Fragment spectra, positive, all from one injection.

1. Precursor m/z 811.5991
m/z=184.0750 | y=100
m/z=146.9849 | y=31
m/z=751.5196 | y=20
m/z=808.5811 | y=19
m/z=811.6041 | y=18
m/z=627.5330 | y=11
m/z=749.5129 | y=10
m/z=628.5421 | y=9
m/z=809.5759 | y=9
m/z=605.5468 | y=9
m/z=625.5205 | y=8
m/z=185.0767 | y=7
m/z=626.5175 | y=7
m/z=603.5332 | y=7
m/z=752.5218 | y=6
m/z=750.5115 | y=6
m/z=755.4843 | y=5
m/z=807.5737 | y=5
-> Tentatively the lipid PC 38:4 (C46H84NO8P, [M+H]+). The selected precursor is its M+1 isotope peak. Elutes at 12.1 min.

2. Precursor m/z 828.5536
m/z=184.0733 | y=100
m/z=828.5507 | y=27 | ion=C48H79NO8P+ precursor
m/z=769.4792 | y=21 | ion=C45H70O8P+
m/z=645.4888 | y=15
m/z=826.5784 | y=8
m/z=646.4866 | y=8
m/z=185.0811 | y=7 | ion=C9H13O4+
m/z=146.9814 | y=7
m/z=647.5399 | y=5
m/z=766.5831 | y=5
m/z=650.9552 | y=5
m/z=806.5638 | y=5
m/z=490.2543 | y=4 | ion=C23H41NO8P+
m/z=785.5428 | y=4 | ion=C47H78O7P+
m/z=162.9681 | y=4
m/z=361.2705 | y=4
m/z=638.5565 | y=4
m/z=91.0577 | y=4
-> Best ion formula, uncertain: C48H79NO8P+. Elutes at 12.2 min.

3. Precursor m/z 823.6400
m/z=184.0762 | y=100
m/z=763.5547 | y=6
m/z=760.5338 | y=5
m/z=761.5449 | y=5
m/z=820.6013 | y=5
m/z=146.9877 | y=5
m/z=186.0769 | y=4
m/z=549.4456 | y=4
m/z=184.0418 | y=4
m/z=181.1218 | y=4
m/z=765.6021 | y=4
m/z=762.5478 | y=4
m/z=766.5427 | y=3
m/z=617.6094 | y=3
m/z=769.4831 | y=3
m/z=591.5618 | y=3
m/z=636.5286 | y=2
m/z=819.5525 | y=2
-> Tentatively the lipid PC O-40:5 (C48H88NO7P, [M+H]+). The selected precursor is its M+1 isotope peak. Elutes at 12.2 min.

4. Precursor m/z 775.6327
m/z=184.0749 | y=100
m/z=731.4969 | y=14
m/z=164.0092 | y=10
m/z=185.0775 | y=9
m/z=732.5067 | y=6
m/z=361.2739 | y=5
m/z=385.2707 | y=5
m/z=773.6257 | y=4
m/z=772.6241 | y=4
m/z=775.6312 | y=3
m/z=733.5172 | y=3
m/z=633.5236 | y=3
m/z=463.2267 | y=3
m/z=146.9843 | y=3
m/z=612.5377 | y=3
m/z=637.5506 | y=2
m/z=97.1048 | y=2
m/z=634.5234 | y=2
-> Tentatively the lipid PC O-36:1 (C44H88NO7P, [M+H]+). The selected precursor is its M+1 isotope peak. Elutes at 12.3 min.

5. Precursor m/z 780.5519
m/z=184.0746 | y=100
m/z=146.9837 | y=35 | ion=C4H4O4P+
m/z=597.4803 | y=24
m/z=780.5516 | y=21
m/z=723.4927 | y=18 | ion=C39H73NaO8P+
m/z=599.4933 | y=17
m/z=721.4785 | y=15 | ion=C39H71NaO8P+
m/z=722.4838 | y=9
m/z=575.5098 | y=9
m/z=600.5032 | y=8
m/z=389.3020 | y=7 | ion=C23H42NaO3+
m/z=598.4868 | y=7
m/z=577.5132 | y=6
m/z=86.1012 | y=6
m/z=724.4907 | y=6 | ion=C38H72NNaO8P+
m/z=578.5195 | y=5
m/z=361.2743 | y=5
m/z=185.0803 | y=5
-> Best ion formula, uncertain: C42H80NNaO8P+. Elutes at 12.3 min.

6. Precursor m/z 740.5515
m/z=184.0732 | y=100
m/z=683.5021 | y=21 | ion=C37H73NaO7P+
m/z=603.5311 | y=18
m/z=682.4929 | y=16
m/z=313.2754 | y=14 | ion=C19H37O3+
m/z=681.4735 | y=14
m/z=536.4973 | y=13
m/z=680.5052 | y=11 | ion=C37H72NNaO6P+
m/z=341.3055 | y=11 | ion=C21H41O3+
m/z=86.1009 | y=10
m/z=369.3569 | y=10
m/z=577.5389 | y=10
m/z=697.4675 | y=9
m/z=600.5403 | y=9 | ion=C39H70NO3+
m/z=247.2433 | y=9 | ion=C18H31+
m/z=599.5322 | y=8
m/z=600.4888 | y=8
m/z=362.2710 | y=7 | ion=C22H36NO3+
-> Best ion formula, uncertain: C40H80NNaO7P+. This scan alone may not settle the call. Elutes at 12.4 min.

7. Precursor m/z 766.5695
m/z=184.0742 | y=100
m/z=627.5305 | y=12
m/z=766.5726 | y=12 | ion=C44H81NO7P+ precursor
m/z=707.4938 | y=9
m/z=185.0773 | y=9
m/z=709.5087 | y=9
m/z=164.0111 | y=9 | ion=C4H7NO4P+
m/z=625.5201 | y=7
m/z=605.5532 | y=6 | ion=C39H73O4+
m/z=563.5372 | y=4
m/z=628.5452 | y=4
m/z=120.9707 | y=4
m/z=146.9881 | y=3
m/z=762.5923 | y=3
m/z=186.0790 | y=3
m/z=725.5067 | y=3
m/z=583.5010 | y=3
m/z=182.0204 | y=3
-> Best ion formula, uncertain: C44H81NO7P+. Likely class: Glycerophospholipids. Elutes at 12.4 min.

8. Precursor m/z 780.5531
m/z=184.0742 | y=100
m/z=146.9835 | y=44 | ion=C4H4O4P+
m/z=780.5544 | y=29 | ion=C42H80NNaO8P+ precursor
m/z=599.4974 | y=24
m/z=597.4846 | y=20
m/z=723.4874 | y=19
m/z=721.4808 | y=15 | ion=C39H71NaO8P+
m/z=577.5203 | y=12
m/z=598.4894 | y=10
m/z=575.5057 | y=9
m/z=724.4938 | y=7
m/z=722.4839 | y=7
m/z=600.5099 | y=6
m/z=361.2746 | y=5
m/z=392.2920 | y=4
m/z=389.3002 | y=4
m/z=778.5729 | y=4
m/z=164.9932 | y=4
-> Best ion formula, uncertain: C42H80NNaO8P+. Elutes at 12.4 min.

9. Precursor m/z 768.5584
m/z=184.0742 | y=100
m/z=164.0086 | y=11
m/z=185.0759 | y=9
m/z=725.5125 | y=7 | ion=C41H74O8P+
m/z=709.5092 | y=7
m/z=627.5278 | y=6
m/z=625.5154 | y=6
m/z=766.5699 | y=5
m/z=707.4855 | y=5
m/z=727.4626 | y=4
m/z=146.9821 | y=4
m/z=605.5457 | y=3
m/z=606.5539 | y=3
m/z=629.5269 | y=3
m/z=203.1866 | y=3
m/z=341.3143 | y=2
m/z=710.5095 | y=2
m/z=628.5359 | y=2
-> Best ion formula, uncertain: C43H79NO8P+. Elutes at 12.5 min.

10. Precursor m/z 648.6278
m/z=264.2682 | y=100 | ion=C18H34N+
m/z=282.2757 | y=26
m/z=265.2714 | y=18
m/z=630.6111 | y=14
m/z=252.2697 | y=9 | ion=C17H34N+
m/z=631.6039 | y=6 | ion=C42H79O3+
m/z=107.0904 | y=5
m/z=283.2766 | y=5
m/z=284.2849 | y=5
m/z=109.1065 | y=5
m/z=331.3107 | y=5
m/z=149.0958 | y=4 | ion=C10H13O+
m/z=111.1204 | y=4
m/z=406.1906 | y=4
m/z=300.3244 | y=4
m/z=139.1176 | y=4
m/z=612.6162 | y=4
m/z=646.3069 | y=4
-> C42H82NO3+; most likely C42H81NO3 as [M+H]+. No structure assigned. This scan alone may not settle the call. Elutes at 12.5 min.

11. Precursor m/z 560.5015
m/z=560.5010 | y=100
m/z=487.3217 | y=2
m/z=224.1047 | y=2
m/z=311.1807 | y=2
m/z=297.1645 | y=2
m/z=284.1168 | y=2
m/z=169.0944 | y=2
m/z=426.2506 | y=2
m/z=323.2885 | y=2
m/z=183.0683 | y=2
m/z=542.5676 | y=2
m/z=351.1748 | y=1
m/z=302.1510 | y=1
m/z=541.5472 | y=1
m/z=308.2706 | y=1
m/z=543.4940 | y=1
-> Composition C34H67NNaO3+; not identified further. This ion alone may not settle the call. Elutes at 12.5 min.

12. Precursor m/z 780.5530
m/z=184.0748 | y=100
m/z=780.5504 | y=41 | ion=C44H79NO8P+ precursor
m/z=146.9827 | y=25
m/z=723.5016 | y=21 | ion=C41H72O8P+
m/z=599.4982 | y=20
m/z=597.4866 | y=19
m/z=389.3103 | y=12
m/z=721.4797 | y=11 | ion=C41H70O8P+
m/z=722.4794 | y=10 | ion=C40H69NO8P+
m/z=164.9944 | y=8 | ion=C4H6O5P+
m/z=724.4965 | y=8 | ion=C40H71NO8P+
m/z=361.2751 | y=7 | ion=C23H37O3+
m/z=390.3088 | y=5
m/z=577.5156 | y=5
m/z=598.4830 | y=4
m/z=86.1006 | y=4
m/z=639.5754 | y=4
m/z=575.5339 | y=3
-> Probably PC 36:5, C44H78NO8P, as [M+H]+. Elutes at 12.5 min.

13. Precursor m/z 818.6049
m/z=184.0735 | y=100
m/z=759.5258 | y=18
m/z=818.5999 | y=18 | ion=C48H85NO7P+ precursor
m/z=760.5219 | y=15
m/z=146.9843 | y=12 | ion=C4H4O4P+
m/z=815.6409 | y=7
m/z=125.0064 | y=7
m/z=815.5777 | y=6
m/z=761.5431 | y=6 | ion=C45H78O7P+
m/z=763.5792 | y=6
m/z=141.1747 | y=5
m/z=636.5311 | y=5
m/z=635.5074 | y=5
m/z=97.1153 | y=5
m/z=305.1151 | y=5
m/z=337.2664 | y=5
m/z=782.5543 | y=5
m/z=185.0724 | y=5
-> Probably PC O-40:7, C48H84NO7P, as [M+H]+. Elutes at 12.6 min.

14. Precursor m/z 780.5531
m/z=184.0745 | y=100
m/z=146.9844 | y=35 | ion=C4H4O4P+
m/z=780.5487 | y=23 | ion=C42H80NNaO8P+ precursor
m/z=597.4802 | y=23
m/z=723.4948 | y=20 | ion=C39H73NaO8P+
m/z=599.4989 | y=20
m/z=721.4772 | y=14 | ion=C39H71NaO8P+
m/z=575.5012 | y=11
m/z=389.3054 | y=6
m/z=392.2884 | y=6
m/z=578.5277 | y=6
m/z=387.2914 | y=5 | ion=C25H39O3+
m/z=722.4940 | y=5
m/z=576.5094 | y=4
m/z=577.5609 | y=3
m/z=203.1823 | y=3
m/z=577.5162 | y=3
m/z=337.2749 | y=3
-> Best ion formula, uncertain: C42H80NNaO8P+. Elutes at 12.6 min.

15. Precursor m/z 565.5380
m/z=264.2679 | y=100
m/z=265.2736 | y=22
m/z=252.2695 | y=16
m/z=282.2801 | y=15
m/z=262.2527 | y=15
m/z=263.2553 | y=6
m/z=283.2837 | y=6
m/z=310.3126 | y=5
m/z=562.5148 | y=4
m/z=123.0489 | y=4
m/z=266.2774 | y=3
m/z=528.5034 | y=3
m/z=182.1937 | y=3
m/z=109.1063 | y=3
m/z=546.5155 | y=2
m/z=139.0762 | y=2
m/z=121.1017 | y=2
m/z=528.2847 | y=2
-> Tentatively the lipid Cer 36:2;O2 (C36H69NO3, [M+H]+). The selected precursor is its M+1 isotope peak. Elutes at 12.6 min.

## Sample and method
Species: Homo sapiens
Instrument: maXis
Preparation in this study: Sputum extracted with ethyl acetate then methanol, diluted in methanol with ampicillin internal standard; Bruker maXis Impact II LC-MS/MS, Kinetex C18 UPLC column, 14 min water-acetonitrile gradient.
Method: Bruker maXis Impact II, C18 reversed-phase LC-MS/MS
Clinical group: cystic fibrosis
Material: sputum
Extract: ethyl acetate and methanol
Data set: Longitudinal CF Sputum Samples
Tags: Cystic Fibrosis
